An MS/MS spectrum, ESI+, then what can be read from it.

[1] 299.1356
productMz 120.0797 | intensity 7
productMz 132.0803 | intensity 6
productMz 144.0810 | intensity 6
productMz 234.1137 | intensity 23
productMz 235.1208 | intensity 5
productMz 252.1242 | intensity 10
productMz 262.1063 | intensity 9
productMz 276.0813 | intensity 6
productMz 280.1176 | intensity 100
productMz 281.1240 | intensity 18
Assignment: Mass differences fit H2O to 281.1240. Fragments with one fitting formula: 144.0810 C10H10N+, 132.0803 C9H10N+, 120.0797 C8H10N+. Formula candidates: C10H24N2O6P+ 0.14. It comes off at 1.5 min.

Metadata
Species: Homo sapiens
Mass spectrometer: maXis
Study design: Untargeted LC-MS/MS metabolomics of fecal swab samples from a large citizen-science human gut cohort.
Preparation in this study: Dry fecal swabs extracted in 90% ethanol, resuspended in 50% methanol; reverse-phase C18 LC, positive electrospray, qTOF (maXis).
Clinical group: unhealthy (not otherwise specified)
Extract: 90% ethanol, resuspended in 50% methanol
Material: feces
Project: AmericanGut3K dataset
